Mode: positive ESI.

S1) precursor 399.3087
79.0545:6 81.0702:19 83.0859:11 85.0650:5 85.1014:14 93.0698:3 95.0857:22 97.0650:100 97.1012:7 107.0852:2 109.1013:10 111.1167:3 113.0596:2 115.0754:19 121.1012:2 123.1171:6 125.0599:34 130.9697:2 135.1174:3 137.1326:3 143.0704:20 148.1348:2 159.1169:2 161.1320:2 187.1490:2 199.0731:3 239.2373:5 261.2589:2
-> Fragments with one fitting formula: 143.0704 C7H11O3+, 125.0599 C7H9O2+, 123.1171 C9H15+, 115.0754 C6H11O2+, 109.1013 C8H13+, 97.1012 C7H13+, 97.0650 C6H9O+, 95.0857 C7H11+, 85.1014 C6H13+, 85.0650 C5H9O+, 83.0859 C6H11+, 81.0702 C6H9+, 79.0545 C6H7+. Candidate ion formulas, none certain: C21H44NaO5+, score 0.08. Retention time: 462 s.

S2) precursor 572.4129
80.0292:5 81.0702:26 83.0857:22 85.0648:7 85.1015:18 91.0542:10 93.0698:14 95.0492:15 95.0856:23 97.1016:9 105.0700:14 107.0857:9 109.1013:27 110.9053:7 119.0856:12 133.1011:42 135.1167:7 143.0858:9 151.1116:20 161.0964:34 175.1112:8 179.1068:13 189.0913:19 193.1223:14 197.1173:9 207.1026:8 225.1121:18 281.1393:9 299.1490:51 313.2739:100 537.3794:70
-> Fragments with one fitting formula: 143.0858 C11H11+, 135.1167 C10H15+, 133.1011 C10H13+, 119.0856 C9H11+, 109.1013 C8H13+, 107.0857 C8H11+, 105.0700 C8H9+, 97.1016 C7H13+, 95.0856 C7H11+, 95.0492 C6H7O+, 93.0698 C7H9+, 91.0542 C7H7+, 85.1015 C6H13+, 85.0648 C5H9O+, 83.0857 C6H11+, 81.0702 C6H9+. Retention time: 465 s.

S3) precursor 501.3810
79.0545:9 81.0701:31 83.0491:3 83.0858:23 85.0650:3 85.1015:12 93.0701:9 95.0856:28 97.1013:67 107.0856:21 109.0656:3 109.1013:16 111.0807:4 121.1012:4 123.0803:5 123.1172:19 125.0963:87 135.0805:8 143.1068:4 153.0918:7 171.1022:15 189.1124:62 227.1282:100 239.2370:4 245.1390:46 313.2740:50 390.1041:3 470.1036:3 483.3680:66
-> Best ion formula, uncertain: C28H53O7+. Retention time: 464 s.
Fragment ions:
483.3680 C28H51O6+
313.2740 C19H37O3+
245.1390 C12H21O5+
227.1282 C12H19O4+
189.1124 C9H17O4+
171.1022 C9H15O3+
153.0918 C9H13O2+
135.0805 C9H11O+
123.1172 C9H15+
123.0803 C8H11O+
109.1013 C8H13+
107.0856 C8H11+
97.1013 C7H13+
95.0856 C7H11+
93.0701 C7H9+
85.1015 C6H13+
83.0858 C6H11+
81.0701 C6H9+
79.0545 C6H7+

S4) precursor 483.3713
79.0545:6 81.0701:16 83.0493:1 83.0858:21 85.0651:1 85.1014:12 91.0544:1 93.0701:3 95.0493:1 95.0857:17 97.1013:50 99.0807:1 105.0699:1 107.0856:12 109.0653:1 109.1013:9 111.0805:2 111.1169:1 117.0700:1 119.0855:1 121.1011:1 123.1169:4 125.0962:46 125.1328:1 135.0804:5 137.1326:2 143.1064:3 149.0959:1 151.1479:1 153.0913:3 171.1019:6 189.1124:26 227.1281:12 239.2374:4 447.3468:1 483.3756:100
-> Fragments with one fitting formula: 171.1019 C9H15O3+, 135.0804 C9H11O+, 123.1169 C9H15+, 109.1013 C8H13+, 107.0856 C8H11+, 97.1013 C7H13+, 95.0857 C7H11+, 93.0701 C7H9+, 85.1014 C6H13+, 83.0858 C6H11+, 81.0701 C6H9+, 79.0545 C6H7+. Retention time: 463 s.

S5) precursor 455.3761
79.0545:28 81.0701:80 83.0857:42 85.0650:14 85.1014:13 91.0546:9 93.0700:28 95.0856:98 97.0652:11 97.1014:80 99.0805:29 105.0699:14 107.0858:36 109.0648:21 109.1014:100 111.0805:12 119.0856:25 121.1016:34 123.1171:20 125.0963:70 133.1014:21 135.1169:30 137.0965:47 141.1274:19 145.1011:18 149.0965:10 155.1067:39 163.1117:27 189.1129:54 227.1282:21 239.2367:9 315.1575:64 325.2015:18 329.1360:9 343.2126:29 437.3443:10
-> Fragments with one fitting formula: 163.1117 C11H15O+, 155.1067 C9H15O2+, 149.0965 C10H13O+, 145.1011 C11H13+, 141.1274 C9H17O+, 137.0965 C9H13O+, 135.1169 C10H15+, 133.1014 C10H13+, 123.1171 C9H15+, 119.0856 C9H11+, 111.0805 C7H11O+, 109.1014 C8H13+, 109.0648 C7H9O+, 107.0858 C8H11+, 105.0699 C8H9+, 99.0805 C6H11O+, 97.1014 C7H13+, 97.0652 C6H9O+, 95.0856 C7H11+, 93.0700 C7H9+, 91.0546 C7H7+, 85.1014 C6H13+, 85.0650 C5H9O+, 83.0857 C6H11+, 81.0701 C6H9+, 79.0545 C6H7+. Retention time: 470 s.

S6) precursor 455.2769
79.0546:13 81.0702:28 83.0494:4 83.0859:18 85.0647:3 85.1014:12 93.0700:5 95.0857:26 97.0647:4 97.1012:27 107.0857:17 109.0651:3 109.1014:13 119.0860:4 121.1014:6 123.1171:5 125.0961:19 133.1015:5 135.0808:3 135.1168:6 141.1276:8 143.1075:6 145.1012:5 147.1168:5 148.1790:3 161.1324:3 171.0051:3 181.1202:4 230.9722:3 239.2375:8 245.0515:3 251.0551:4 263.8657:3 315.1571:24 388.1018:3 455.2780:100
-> Best ion formula, uncertain: C26H40NaO5+. This ion alone may not settle the call. Estimated probability 0.73. Retention time: 464 s.
Fragment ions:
455.2780 C26H40NaO5+ precursor
315.1571 C17H24NaO4+
239.2375 C16H31O+
181.1202 C9H18NaO2+
161.1324 C12H17+
147.1168 C11H15+
145.1012 C11H13+
143.1075 C8H15O2+
141.1276 C9H17O+
135.1168 C10H15+
135.0808 C9H11O+
133.1015 C10H13+
123.1171 C9H15+
119.0860 C9H11+
109.1014 C8H13+
109.0651 C7H9O+
107.0857 C8H11+
97.1012 C7H13+
97.0647 C6H9O+
95.0857 C7H11+
93.0700 C7H9+
85.1014 C6H13+
85.0647 C5H9O+
83.0859 C6H11+
83.0494 C5H7O+
81.0702 C6H9+
79.0546 C6H7+

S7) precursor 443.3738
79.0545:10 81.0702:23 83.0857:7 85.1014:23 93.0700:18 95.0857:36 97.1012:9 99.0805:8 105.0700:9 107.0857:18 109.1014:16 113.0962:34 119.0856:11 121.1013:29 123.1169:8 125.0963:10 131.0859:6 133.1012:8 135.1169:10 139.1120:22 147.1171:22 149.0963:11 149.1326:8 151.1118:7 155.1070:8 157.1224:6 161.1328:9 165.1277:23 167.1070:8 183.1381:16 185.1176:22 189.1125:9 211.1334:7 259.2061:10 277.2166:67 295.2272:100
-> Candidate ion formulas, none certain: C26H51O5+, score 0.51. If right, neutral C26H50O5, [M+H]+. Under C26H51O5+: fragment formulas: 211.1334 C12H19O3+, 189.1125 C9H17O4+, 185.1176 C10H17O3+, 183.1381 C11H19O2+, 167.1070 C10H15O2+, 165.1277 C11H17O+, 161.1328 C12H17+, 157.1224 C9H17O2+, 155.1070 C9H15O2+, 151.1118 C10H15O+, 149.1326 C11H17+, 149.0963 C10H13O+, 147.1171 C11H15+, 139.1120 C9H15O+, 135.1169 C10H15+, 133.1012 C10H13+, 131.0859 C10H11+, 123.1169 C9H15+, 119.0856 C9H11+, 113.0962 C7H13O+, 109.1014 C8H13+, 107.0857 C8H11+, 105.0700 C8H9+, 99.0805 C6H11O+, 97.1012 C7H13+, 95.0857 C7H11+, 93.0700 C7H9+, 85.1014 C6H13+, 83.0857 C6H11+, 81.0702 C6H9+, 79.0545 C6H7+. Retention time: 462 s.

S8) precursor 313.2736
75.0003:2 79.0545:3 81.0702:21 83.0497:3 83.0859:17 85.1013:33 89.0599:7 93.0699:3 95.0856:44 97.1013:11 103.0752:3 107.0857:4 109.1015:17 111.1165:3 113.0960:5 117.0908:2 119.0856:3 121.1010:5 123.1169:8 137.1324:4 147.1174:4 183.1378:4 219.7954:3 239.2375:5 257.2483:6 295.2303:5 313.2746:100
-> Probably MG 16:0, C19H38O4, as [M+H-H2O]+. Estimated probability 0.70. Retention time: 462 s.
Fragment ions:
313.2746 C19H37O3+ precursor
257.2483 C16H33O2+
239.2375 C16H31O+
183.1378 C11H19O2+
147.1174 C11H15+
137.1324 C10H17+
123.1169 C9H15+
119.0856 C9H11+
117.0908 C6H13O2+
113.0960 C7H13O+
111.1165 C8H15+
109.1015 C8H13+
107.0857 C8H11+
103.0752 C5H11O2+
97.1013 C7H13+
95.0856 C7H11+
93.0699 C7H9+
85.1013 C6H13+
83.0859 C6H11+
83.0497 C5H7O+
81.0702 C6H9+
79.0545 C6H7+

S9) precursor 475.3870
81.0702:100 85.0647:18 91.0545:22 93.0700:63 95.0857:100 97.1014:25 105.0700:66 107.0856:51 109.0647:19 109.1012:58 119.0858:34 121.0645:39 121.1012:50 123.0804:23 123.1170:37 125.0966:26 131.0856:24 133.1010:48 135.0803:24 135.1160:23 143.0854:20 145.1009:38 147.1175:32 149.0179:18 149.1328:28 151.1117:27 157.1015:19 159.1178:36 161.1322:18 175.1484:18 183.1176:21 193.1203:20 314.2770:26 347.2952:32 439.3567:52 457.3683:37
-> Fragments with one fitting formula: 161.1322 C12H17+, 157.1015 C12H13+, 151.1117 C10H15O+, 149.1328 C11H17+, 147.1175 C11H15+, 145.1009 C11H13+, 143.0854 C11H11+, 133.1010 C10H13+, 131.0856 C10H11+, 123.1170 C9H15+, 123.0804 C8H11O+, 119.0858 C9H11+, 109.1012 C8H13+, 109.0647 C7H9O+, 107.0856 C8H11+, 105.0700 C8H9+, 97.1014 C7H13+, 95.0857 C7H11+, 93.0700 C7H9+, 91.0545 C7H7+, 85.0647 C5H9O+, 81.0702 C6H9+. Often a marker: 91.0545 (benzyl or tropylium); isomers are possible. Retention time: 474 s.

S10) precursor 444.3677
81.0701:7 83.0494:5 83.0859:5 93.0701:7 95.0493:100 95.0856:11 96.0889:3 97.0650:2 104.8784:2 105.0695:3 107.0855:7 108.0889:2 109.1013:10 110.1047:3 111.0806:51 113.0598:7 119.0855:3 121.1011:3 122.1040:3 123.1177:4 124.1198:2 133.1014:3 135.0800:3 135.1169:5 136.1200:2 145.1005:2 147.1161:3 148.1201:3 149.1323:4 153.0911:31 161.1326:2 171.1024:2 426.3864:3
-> Best ion formula, uncertain: C23H51NNaO5+. This ion alone may not settle the call. Estimated probability 0.69. Retention time: 469 s.
Fragment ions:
153.0911 C9H13O2+
149.1323 C11H17+
135.1169 C10H15+
113.0598 C6H9O2+
111.0806 C7H11O+
109.1013 C8H13+
107.0855 C8H11+
95.0856 C7H11+
95.0493 C6H7O+
93.0701 C7H9+
83.0859 C6H11+
83.0494 C5H7O+
81.0701 C6H9+

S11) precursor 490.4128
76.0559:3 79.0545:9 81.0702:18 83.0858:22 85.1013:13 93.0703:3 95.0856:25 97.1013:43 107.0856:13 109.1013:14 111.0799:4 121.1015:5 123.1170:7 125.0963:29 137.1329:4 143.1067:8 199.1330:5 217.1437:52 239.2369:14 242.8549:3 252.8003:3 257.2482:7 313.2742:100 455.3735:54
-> Best ion formula, uncertain: C27H56NO6+. Retention time: 466 s.
Fragment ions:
455.3735 C27H51O5+
313.2742 C19H37O3+
257.2482 C16H33O2+
239.2369 C16H31O+
217.1437 C11H21O4+
199.1330 C11H19O3+
143.1067 C8H15O2+
123.1170 C9H15+
109.1013 C8H13+
107.0856 C8H11+
97.1013 C7H13+
95.0856 C7H11+
85.1013 C6H13+
83.0858 C6H11+
81.0702 C6H9+
79.0545 C6H7+

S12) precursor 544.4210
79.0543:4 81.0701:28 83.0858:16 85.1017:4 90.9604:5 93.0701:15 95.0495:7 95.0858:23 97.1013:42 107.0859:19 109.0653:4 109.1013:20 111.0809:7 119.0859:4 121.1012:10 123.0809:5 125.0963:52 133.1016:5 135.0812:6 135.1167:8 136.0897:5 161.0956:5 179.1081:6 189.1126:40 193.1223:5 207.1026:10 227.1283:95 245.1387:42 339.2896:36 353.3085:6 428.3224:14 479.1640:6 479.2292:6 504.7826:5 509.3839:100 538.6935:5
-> Best ion formula, uncertain: C30H58NO7+. Retention time: 470 s.
Fragment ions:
509.3839 C30H53O6+
339.2896 C21H39O3+
245.1387 C12H21O5+
227.1283 C12H19O4+
207.1026 C12H15O3+
193.1223 C12H17O2+
189.1126 C9H17O4+
161.0956 C11H13O+
135.1167 C10H15+
135.0812 C9H11O+
133.1016 C10H13+
123.0809 C8H11O+
119.0859 C9H11+
111.0809 C7H11O+
109.1013 C8H13+
109.0653 C7H9O+
107.0859 C8H11+
97.1013 C7H13+
95.0858 C7H11+
95.0495 C6H7O+
93.0701 C7H9+
85.1017 C6H13+
83.0858 C6H11+
81.0701 C6H9+
79.0543 C6H7+

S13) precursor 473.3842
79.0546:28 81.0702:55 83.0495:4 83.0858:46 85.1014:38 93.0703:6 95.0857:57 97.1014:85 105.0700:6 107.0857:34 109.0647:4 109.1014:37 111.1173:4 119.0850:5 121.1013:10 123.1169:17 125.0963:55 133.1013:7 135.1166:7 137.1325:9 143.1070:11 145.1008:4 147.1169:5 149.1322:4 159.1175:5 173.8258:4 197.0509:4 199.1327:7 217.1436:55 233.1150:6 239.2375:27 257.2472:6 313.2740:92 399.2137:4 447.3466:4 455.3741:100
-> Best ion formula, uncertain: C27H53O6+. Retention time: 467 s.
Fragment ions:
455.3741 C27H51O5+
313.2740 C19H37O3+
257.2472 C16H33O2+
239.2375 C16H31O+
217.1436 C11H21O4+
199.1327 C11H19O3+
159.1175 C12H15+
149.1322 C11H17+
147.1169 C11H15+
143.1070 C8H15O2+
137.1325 C10H17+
135.1166 C10H15+
133.1013 C10H13+
123.1169 C9H15+
119.0850 C9H11+
109.1014 C8H13+
109.0647 C7H9O+
107.0857 C8H11+
105.0700 C8H9+
97.1014 C7H13+
95.0857 C7H11+
93.0703 C7H9+
85.1014 C6H13+
83.0858 C6H11+
83.0495 C5H7O+
81.0702 C6H9+
79.0546 C6H7+

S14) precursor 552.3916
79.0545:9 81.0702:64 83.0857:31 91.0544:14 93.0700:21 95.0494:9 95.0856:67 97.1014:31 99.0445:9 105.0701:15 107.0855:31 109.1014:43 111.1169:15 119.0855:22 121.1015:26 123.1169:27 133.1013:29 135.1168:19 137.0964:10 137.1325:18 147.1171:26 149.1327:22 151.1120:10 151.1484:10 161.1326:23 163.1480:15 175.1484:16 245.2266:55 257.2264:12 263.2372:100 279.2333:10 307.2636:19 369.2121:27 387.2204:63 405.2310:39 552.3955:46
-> Fragments with one fitting formula: 163.1480 C12H19+, 161.1326 C12H17+, 151.1484 C11H19+, 151.1120 C10H15O+, 149.1327 C11H17+, 147.1171 C11H15+, 137.1325 C10H17+, 137.0964 C9H13O+, 135.1168 C10H15+, 133.1013 C10H13+, 123.1169 C9H15+, 119.0855 C9H11+, 111.1169 C8H15+, 109.1014 C8H13+, 107.0855 C8H11+, 105.0701 C8H9+, 99.0445 C5H7O2+, 97.1014 C7H13+, 95.0856 C7H11+, 95.0494 C6H7O+, 93.0700 C7H9+, 91.0544 C7H7+, 83.0857 C6H11+, 81.0702 C6H9+, 79.0545 C6H7+. Candidate ion formulas, none certain: C31H54NO7+, score 0.46. Retention time: 463 s.

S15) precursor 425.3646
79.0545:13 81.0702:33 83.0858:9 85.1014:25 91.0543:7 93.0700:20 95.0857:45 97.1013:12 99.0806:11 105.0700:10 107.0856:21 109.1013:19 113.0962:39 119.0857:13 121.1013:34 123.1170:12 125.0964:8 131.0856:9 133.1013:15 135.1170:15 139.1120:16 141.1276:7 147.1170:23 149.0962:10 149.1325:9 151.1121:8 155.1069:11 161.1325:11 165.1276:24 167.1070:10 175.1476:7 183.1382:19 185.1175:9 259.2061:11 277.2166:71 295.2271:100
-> Fragments with one fitting formula: 165.1276 C11H17O+, 161.1325 C12H17+, 155.1069 C9H15O2+, 151.1121 C10H15O+, 149.1325 C11H17+, 149.0962 C10H13O+, 147.1170 C11H15+, 141.1276 C9H17O+, 139.1120 C9H15O+, 135.1170 C10H15+, 133.1013 C10H13+, 131.0856 C10H11+, 123.1170 C9H15+, 119.0857 C9H11+, 113.0962 C7H13O+, 109.1013 C8H13+, 107.0856 C8H11+, 105.0700 C8H9+, 99.0806 C6H11O+, 97.1013 C7H13+, 95.0857 C7H11+, 93.0700 C7H9+, 91.0543 C7H7+, 85.1014 C6H13+, 83.0858 C6H11+, 81.0702 C6H9+, 79.0545 C6H7+. Candidate ion formulas, none certain: C26H49O4+, score 0.37. Retention time: 462 s.

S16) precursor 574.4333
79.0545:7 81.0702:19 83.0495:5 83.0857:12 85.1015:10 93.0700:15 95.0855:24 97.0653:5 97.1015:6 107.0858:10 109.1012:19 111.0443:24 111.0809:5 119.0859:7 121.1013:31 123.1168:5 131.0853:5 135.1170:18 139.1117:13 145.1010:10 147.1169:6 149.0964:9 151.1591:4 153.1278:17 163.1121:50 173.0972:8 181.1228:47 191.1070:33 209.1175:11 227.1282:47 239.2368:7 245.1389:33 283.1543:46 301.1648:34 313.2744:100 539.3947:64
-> Best ion formula, uncertain: C31H60NO8+. Retention time: 461 s.
Fragment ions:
539.3947 C31H55O7+
313.2744 C19H37O3+
301.1648 C15H25O6+
283.1543 C15H23O5+
245.1389 C12H21O5+
239.2368 C16H31O+
227.1282 C12H19O4+
209.1175 C12H17O3+
191.1070 C12H15O2+
181.1228 C11H17O2+
173.0972 C12H13O+
163.1121 C11H15O+
153.1278 C10H17O+
149.0964 C10H13O+
147.1169 C11H15+
145.1010 C11H13+
139.1117 C9H15O+
135.1170 C10H15+
131.0853 C10H11+
123.1168 C9H15+
119.0859 C9H11+
111.0809 C7H11O+
111.0443 C6H7O2+
109.1012 C8H13+
107.0858 C8H11+
97.1015 C7H13+
97.0653 C6H9O+
95.0855 C7H11+
93.0700 C7H9+
85.1015 C6H13+
83.0857 C6H11+
83.0495 C5H7O+
81.0702 C6H9+
79.0545 C6H7+

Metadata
Organism listed for the study: Homo sapiens
Instrument: Q Exactive
Preparation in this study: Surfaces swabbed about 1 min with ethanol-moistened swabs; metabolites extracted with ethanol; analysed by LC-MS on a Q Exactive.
This injection: setting: house; extract: ethanol; material: surface swab
Dataset: Homechem LCMS data
Tags: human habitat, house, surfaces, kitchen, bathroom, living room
